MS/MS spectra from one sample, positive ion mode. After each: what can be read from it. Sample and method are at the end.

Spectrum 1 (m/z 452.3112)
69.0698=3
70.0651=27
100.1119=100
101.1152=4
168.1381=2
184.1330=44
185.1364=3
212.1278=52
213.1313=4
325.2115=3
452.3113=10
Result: Ion formula probably C24H42N3O5+. Observed at 286 s.
Peak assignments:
  452.3113 C24H42N3O5+ (precursor)
  212.1278 C11H18NO3+
  184.1330 C10H18NO2+
  100.1119 C6H14N+
  70.0651 C4H8N+

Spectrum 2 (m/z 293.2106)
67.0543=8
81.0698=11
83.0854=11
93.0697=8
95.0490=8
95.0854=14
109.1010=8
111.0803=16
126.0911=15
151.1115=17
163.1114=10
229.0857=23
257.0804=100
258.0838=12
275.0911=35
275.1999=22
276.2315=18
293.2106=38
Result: Ion formula C18H29O3+; adduct and structure open. Some main peaks are unassigned, so the spectrum may be mixed. Observed at 287 s.

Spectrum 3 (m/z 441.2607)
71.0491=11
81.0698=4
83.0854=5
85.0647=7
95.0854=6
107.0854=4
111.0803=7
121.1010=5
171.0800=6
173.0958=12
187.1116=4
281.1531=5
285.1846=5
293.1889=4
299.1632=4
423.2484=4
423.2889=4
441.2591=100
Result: Fragments with one fitting formula: 111.0803 C7H11O+, 107.0854 C8H11+, 95.0854 C7H11+, 85.0647 C5H9O+, 83.0854 C6H11+, 81.0698 C6H9+, 71.0491 C4H7O+. Observed at 289 s.

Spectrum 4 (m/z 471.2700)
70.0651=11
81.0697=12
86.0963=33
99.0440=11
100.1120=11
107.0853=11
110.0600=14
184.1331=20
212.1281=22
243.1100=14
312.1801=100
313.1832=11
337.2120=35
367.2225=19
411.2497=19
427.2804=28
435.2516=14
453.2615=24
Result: Likely formula C23H38N2O8 ([M+H]+, ion C23H39N2O8+). Observed at 290 s.
Peak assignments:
  427.2804 C22H39N2O6+ (CO2 lost)
  411.2497 C21H35N2O6+ (C2H4O2 lost)
  367.2225 C19H31N2O5+
  337.2120 C18H29N2O4+
  312.1801 C16H26NO5+
  243.1100 C11H17NO5+•
  212.1281 C11H18NO3+
  184.1331 C10H18NO2+
  110.0600 C6H8NO+
  107.0853 C8H11+
  100.1120 C6H14N+
  99.0440 C5H7O2+
  86.0963 C5H12N+
  81.0697 C6H9+
  70.0651 C4H8N+

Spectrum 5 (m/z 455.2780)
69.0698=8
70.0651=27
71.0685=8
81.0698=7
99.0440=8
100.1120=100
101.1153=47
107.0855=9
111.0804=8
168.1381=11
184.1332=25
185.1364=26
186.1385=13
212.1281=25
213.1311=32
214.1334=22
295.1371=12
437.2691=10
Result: Fragments with one fitting formula: 168.1381 C10H18NO+, 111.0804 C7H11O+, 107.0855 C8H11+, 100.1120 C6H14N+, 99.0440 C5H7O2+, 81.0698 C6H9+, 70.0651 C4H8N+, 69.0698 C5H9+. Commonly read as 70.0651 (proline immonium), though other structures fit. Observed at 290 s.

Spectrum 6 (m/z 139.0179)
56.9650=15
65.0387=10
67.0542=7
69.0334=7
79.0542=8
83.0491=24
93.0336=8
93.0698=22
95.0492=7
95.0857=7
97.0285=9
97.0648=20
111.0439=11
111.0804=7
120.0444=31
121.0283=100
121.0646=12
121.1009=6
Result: Probably not a sample metabolite as such: calcium adduct ion, CaC4H7N2O+. This scan alone may not settle the call. Observed at 292 s.

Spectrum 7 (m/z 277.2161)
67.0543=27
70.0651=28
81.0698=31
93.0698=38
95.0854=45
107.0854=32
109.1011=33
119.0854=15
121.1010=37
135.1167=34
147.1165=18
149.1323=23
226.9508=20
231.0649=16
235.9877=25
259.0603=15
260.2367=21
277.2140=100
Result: Fragments with one fitting formula: 149.1323 C11H17+, 147.1165 C11H15+, 135.1167 C10H15+, 119.0854 C9H11+, 109.1011 C8H13+, 107.0854 C8H11+, 95.0854 C7H11+, 93.0698 C7H9+, 81.0698 C6H9+, 70.0651 C4H8N+, 67.0543 C5H7+. Commonly read as 70.0651 (proline immonium), though other structures fit. Observed at 293 s.

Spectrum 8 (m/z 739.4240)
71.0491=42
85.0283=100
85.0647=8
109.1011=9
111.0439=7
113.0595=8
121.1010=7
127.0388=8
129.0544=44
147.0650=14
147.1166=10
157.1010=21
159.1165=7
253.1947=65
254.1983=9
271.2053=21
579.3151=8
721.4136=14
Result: Tentatively CC1OC(OC2C(OC3CCC4(C)C(=CCC5C4CCC4(C)C5CC5OC6(CCC(CO)CO6)C(C)C54)C3)OC(CO)C(O)C2O)C(O)C(O)C1O or a related isomer (C39H62O13, [M+H]+). Observed at 293 s.
Peak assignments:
  721.4136 C39H61O12+ (H2O lost)
  579.3151 C31H47O10+
  271.2053 C19H27O+
  253.1947 C19H25+
  159.1165 C12H15+
  157.1010 C12H13+
  147.1166 C11H15+
  147.0650 C6H11O4+
  129.0544 C6H9O3+
  127.0388 C6H7O3+
  113.0595 C6H9O2+
  111.0439 C6H7O2+
  109.1011 C8H13+
  85.0647 C5H9O+
  85.0283 C4H5O2+
  71.0491 C4H7O+

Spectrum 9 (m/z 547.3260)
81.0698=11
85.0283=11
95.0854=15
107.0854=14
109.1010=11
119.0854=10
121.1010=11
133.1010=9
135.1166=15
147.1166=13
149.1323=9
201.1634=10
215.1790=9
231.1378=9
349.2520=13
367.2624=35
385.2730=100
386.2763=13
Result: Likely formula C31H46O8 ([M+H]+, ion C31H47O8+). Observed at 294 s.
Peak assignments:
  385.2730 C25H37O3+
  367.2624 C25H35O2+
  349.2520 C25H33O+
  231.1378 C15H19O2+
  215.1790 C16H23+
  201.1634 C15H21+
  149.1323 C11H17+
  147.1166 C11H15+
  135.1166 C10H15+
  133.1010 C10H13+
  119.0854 C9H11+
  109.1010 C8H13+
  107.0854 C8H11+
  95.0854 C7H11+
  85.0283 C4H5O2+
  81.0698 C6H9+

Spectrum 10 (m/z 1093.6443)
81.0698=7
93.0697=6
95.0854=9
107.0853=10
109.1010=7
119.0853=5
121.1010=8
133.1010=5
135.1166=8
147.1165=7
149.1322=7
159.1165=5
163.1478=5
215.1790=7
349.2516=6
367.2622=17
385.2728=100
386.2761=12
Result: Fragments with one fitting formula: 149.1322 C11H17+, 147.1165 C11H15+, 135.1166 C10H15+, 119.0853 C9H11+, 109.1010 C8H13+, 107.0853 C8H11+, 95.0854 C7H11+, 93.0697 C7H9+, 81.0698 C6H9+. Observed at 295 s.

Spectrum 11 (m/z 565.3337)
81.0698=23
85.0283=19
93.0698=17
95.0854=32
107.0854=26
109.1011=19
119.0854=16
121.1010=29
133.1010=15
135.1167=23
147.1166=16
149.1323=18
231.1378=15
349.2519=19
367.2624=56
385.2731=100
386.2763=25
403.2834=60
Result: Fragments with one fitting formula: 149.1323 C11H17+, 147.1166 C11H15+, 135.1167 C10H15+, 133.1010 C10H13+, 119.0854 C9H11+, 109.1011 C8H13+, 107.0854 C8H11+, 95.0854 C7H11+, 93.0698 C7H9+, 85.0283 C4H5O2+, 81.0698 C6H9+. Observed at 295 s.

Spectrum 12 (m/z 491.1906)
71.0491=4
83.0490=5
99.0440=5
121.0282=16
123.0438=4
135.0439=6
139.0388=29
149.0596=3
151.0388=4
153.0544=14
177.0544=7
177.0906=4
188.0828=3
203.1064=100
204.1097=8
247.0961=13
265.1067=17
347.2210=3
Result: Tentative formulas, best first: C25H31O10+ (score 0.88, explains 95%). If C25H31O10+: assigned ions: 265.1067 C14H17O5+, 247.0961 C14H15O4+, 203.1064 C13H15O2+, 177.0544 C10H9O3+, 153.0544 C8H9O3+, 139.0388 C7H7O3+, 135.0439 C8H7O2+, 121.0282 C7H5O2+, 99.0440 C5H7O2+, 83.0490 C5H7O+. Observed at 295 s.

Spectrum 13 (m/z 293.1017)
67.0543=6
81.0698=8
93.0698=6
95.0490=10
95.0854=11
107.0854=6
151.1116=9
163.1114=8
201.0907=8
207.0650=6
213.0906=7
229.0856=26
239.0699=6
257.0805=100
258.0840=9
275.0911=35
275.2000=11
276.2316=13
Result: [M+H]+ of C15H16O6, probably Altenuene, COc1cc(O)c2c(c1)C1=CC(O)C(O)CC1(C)OC2=O. Observed at 299 s.
Peak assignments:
  275.0911 C15H15O5+ (H2O lost)
  257.0805 C15H13O4+ (2 H2O lost)
  239.0699 C15H11O3+ (3 H2O lost)
  229.0856 C14H13O3+ (CH2O2 + H2O lost)
  213.0906 C14H13O2+ (CH4O4 lost)
  207.0650 C11H11O4+ (C4H6O2 lost)
  201.0907 C13H13O2+ (C2H4O4 lost)
  163.1114 C11H15O+
  107.0854 C8H11+
  95.0854 C7H11+
  95.0490 C6H7O+
  93.0698 C7H9+
  81.0698 C6H9+
  67.0543 C5H7+
Candidates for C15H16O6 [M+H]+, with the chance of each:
  Altenuene, COc1cc(O)c2c(c1)C1=CC(O)C(O)CC1(C)OC2=O: 85%
  something else: 15%

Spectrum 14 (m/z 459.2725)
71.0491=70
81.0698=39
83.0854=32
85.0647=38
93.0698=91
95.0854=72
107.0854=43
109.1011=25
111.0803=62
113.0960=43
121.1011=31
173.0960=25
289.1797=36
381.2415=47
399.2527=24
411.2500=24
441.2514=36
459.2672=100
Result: Losses from the precursor: C2H4O2 to 399.2527. Fragments with one fitting formula: 113.0960 C7H13O+, 111.0803 C7H11O+, 109.1011 C8H13+, 107.0854 C8H11+, 95.0854 C7H11+, 93.0698 C7H9+, 85.0647 C5H9O+, 83.0854 C6H11+, 81.0698 C6H9+, 71.0491 C4H7O+. Tentative formulas, best first: C27H39O6+ (score 0.45, explains 91%). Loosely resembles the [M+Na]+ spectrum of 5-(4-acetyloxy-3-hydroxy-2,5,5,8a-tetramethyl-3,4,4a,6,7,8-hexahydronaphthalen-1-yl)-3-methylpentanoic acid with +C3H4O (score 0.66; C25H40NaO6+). Observed at 299 s.

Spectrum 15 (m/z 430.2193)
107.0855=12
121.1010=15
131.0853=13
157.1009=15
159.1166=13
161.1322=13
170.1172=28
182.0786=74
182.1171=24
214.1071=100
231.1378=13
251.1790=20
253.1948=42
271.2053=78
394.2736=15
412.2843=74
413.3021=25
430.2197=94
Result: Tentatively Berkedrimane B, CC(=O)NC(C(=O)OC1CCC(C)(C)C2CC=C3C(=O)OCC3(O)C12C)C(C)C or a related isomer (C22H33NO6, [M+Na]+). Observed at 300 s.
Peak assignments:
  430.2197 C22H33NNaO6+ (precursor)
  271.2053 C19H27O+
  253.1948 C19H25+
  251.1790 C19H23+
  231.1378 C15H19O2+
  214.1071 C10H16NO4+
  182.1171 C10H16NO2+
  182.0786 C7H13NNaO3+
  170.1172 C9H16NO2+
  161.1322 C12H17+
  159.1166 C12H15+
  157.1009 C12H13+
  131.0853 C10H11+
  107.0855 C8H11+
Candidates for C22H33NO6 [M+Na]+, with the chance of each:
  Berkedrimane B, CC(=O)NC(C(=O)OC1CCC(C)(C)C2CC=C3C(=O)OCC3(O)C12C)C(C)C: 19%
  Minioluteumide E, CC(=O)NC(C(=O)OC1CC2C(C)(C)CCC(O)C2(C)C2=C1C(=O)OC2)C(C)C: 4%
  Minioluteumide D, CC(=O)NC(C(=O)OC1CCC(C)(C)C2CC(O)C3=C(COC3=O)C12C)C(C)C: 3%
  something else: 74%

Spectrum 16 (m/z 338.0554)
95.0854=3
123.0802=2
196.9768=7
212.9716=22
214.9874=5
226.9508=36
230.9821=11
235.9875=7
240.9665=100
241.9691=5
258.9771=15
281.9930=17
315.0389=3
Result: Likely inorganic or metal-containing ion. Observed at 302 s.

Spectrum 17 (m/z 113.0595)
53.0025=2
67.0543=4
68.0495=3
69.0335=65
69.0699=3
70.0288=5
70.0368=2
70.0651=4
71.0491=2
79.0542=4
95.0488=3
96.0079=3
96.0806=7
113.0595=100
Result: [M+H-H2O]+ of C6H10O3; best candidate, uncertain: (Hydroxyethyl)methacrylate, C=C(C)C(=O)OCCO. Observed at 304 s.
Peak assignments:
  113.0595 C6H9O2+ (precursor)
  69.0699 C5H9+ (CO2 lost)
  69.0335 C4H5O+ (C2H4O lost)
  67.0543 C5H7+ (CH2O2 lost)
Candidates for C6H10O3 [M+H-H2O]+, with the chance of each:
  (Hydroxyethyl)methacrylate, C=C(C)C(=O)OCCO: 67%
  something else: 33%

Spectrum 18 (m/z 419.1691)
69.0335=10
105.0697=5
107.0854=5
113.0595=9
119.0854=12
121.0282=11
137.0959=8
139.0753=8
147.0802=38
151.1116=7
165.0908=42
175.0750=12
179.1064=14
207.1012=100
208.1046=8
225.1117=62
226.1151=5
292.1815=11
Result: Likely formula C22H26O8 ([M+H]+, ion C22H27O8+). Observed at 305 s.
Peak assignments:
  225.1117 C12H17O4+
  207.1012 C12H15O3+
  179.1064 C11H15O2+
  175.0750 C11H11O2+
  165.0908 C10H13O2+
  151.1116 C10H15O+
  147.0802 C10H11O+
  139.0753 C8H11O2+
  137.0959 C9H13O+
  121.0282 C7H5O2+
  119.0854 C9H11+
  113.0595 C6H9O2+
  107.0854 C8H11+
  105.0697 C8H9+
  69.0335 C4H5O+

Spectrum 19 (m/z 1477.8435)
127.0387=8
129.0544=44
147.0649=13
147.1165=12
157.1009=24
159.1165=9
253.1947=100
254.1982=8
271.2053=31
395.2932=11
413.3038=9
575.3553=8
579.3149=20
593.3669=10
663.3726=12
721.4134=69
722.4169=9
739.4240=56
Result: Ion formula probably C78H125O26+. Observed at 306 s.
Peak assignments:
  413.3038 C27H41O3+
  395.2932 C27H39O2+
  271.2053 C19H27O+
  253.1947 C19H25+
  159.1165 C12H15+
  157.1009 C12H13+
  147.1165 C11H15+
  147.0649 C6H11O4+
  129.0544 C6H9O3+
  127.0387 C6H7O3+

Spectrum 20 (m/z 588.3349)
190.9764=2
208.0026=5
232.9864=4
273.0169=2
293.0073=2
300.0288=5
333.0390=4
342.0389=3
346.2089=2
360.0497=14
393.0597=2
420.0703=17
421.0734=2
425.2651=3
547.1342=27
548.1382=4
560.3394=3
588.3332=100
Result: Ion formula C28H47N5NaO7+; adduct and structure open. This scan alone may not settle the call. Observed at 307 s.

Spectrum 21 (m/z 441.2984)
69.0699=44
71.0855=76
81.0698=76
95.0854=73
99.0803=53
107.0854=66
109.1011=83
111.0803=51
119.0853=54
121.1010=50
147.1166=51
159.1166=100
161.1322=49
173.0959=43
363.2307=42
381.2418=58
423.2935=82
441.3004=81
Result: Fragments with one fitting formula: 161.1322 C12H17+, 159.1166 C12H15+, 147.1166 C11H15+, 119.0853 C9H11+, 111.0803 C7H11O+, 109.1011 C8H13+, 107.0854 C8H11+, 99.0803 C6H11O+, 95.0854 C7H11+, 81.0698 C6H9+, 71.0855 C5H11+, 69.0699 C5H9+. Observed at 309 s.

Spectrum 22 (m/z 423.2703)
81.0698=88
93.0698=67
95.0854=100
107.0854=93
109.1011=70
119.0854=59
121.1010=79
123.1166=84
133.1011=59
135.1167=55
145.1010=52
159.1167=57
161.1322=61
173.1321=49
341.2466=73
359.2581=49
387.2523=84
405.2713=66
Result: Fragments with one fitting formula: 173.1321 C13H17+, 161.1322 C12H17+, 159.1167 C12H15+, 145.1010 C11H13+, 135.1167 C10H15+, 133.1011 C10H13+, 123.1166 C9H15+, 119.0854 C9H11+, 109.1011 C8H13+, 107.0854 C8H11+, 95.0854 C7H11+, 93.0698 C7H9+, 81.0698 C6H9+. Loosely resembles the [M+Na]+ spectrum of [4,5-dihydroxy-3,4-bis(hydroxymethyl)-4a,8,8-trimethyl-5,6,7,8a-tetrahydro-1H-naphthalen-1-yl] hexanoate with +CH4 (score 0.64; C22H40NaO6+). Observed at 309 s.

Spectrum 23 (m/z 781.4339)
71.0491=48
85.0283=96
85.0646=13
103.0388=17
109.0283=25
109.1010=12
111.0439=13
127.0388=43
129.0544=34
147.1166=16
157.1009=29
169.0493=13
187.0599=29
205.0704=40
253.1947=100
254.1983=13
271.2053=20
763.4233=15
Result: Likely formula C41H64O14 ([M+H]+, ion C41H65O14+). Class: Steroids and steroid derivatives. Observed at 310 s.
Peak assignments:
  763.4233 C41H63O13+ (H2O lost)
  271.2053 C19H27O+
  253.1947 C19H25+
  205.0704 C8H13O6+
  187.0599 C8H11O5+
  169.0493 C8H9O4+
  157.1009 C12H13+
  147.1166 C11H15+
  129.0544 C6H9O3+
  127.0388 C6H7O3+
  111.0439 C6H7O2+
  109.1010 C8H13+
  109.0283 C6H5O2+
  103.0388 C4H7O3+
  85.0646 C5H9O+
  85.0283 C4H5O2+
  71.0491 C4H7O+

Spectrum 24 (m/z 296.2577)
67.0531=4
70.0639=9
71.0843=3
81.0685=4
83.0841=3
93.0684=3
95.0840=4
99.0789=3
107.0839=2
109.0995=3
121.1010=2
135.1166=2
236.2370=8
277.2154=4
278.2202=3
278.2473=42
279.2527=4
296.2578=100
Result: Ion formula C18H34NO2+; adduct and structure open. This scan alone may not settle the call. Observed at 310 s.
Peak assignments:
  296.2578 C18H34NO2+ (precursor)
  278.2473 C18H32NO+ (H2O lost)
  236.2370 C16H30N+ (C2H4O2 lost)
  135.1166 C10H15+

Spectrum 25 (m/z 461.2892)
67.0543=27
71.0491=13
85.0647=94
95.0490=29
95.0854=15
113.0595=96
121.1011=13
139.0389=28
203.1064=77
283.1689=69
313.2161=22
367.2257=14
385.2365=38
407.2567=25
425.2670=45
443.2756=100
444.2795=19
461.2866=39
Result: Likely formula C27H40O6 ([M+H]+, ion C27H41O6+). Observed at 310 s.
Peak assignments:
  461.2866 C27H41O6+ (precursor)
  425.2670 C27H37O4+ (2 H2O lost)
  407.2567 C27H35O3+ (3 H2O lost)
  385.2365 C24H33O4+ (C3H8O2 lost)
  367.2257 C24H31O3+ (C3H10O3 lost)
  313.2161 C21H29O2+
  283.1689 C19H23O2+
  203.1064 C13H15O2+
  139.0389 C7H7O3+
  113.0595 C6H9O2+
  95.0854 C7H11+
  95.0490 C6H7O+
  85.0647 C5H9O+
  71.0491 C4H7O+
  67.0543 C5H7+

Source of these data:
Source: Alternaria
MS platform: Q Exactive
Study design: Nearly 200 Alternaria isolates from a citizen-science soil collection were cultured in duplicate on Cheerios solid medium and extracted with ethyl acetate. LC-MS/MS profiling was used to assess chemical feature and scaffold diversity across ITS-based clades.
Material: fungal culture extract
Time: 3 weeks
Extract: ethyl acetate
Method: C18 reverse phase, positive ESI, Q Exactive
Project: Chemical and Genetic Fungal Diversity
Accession: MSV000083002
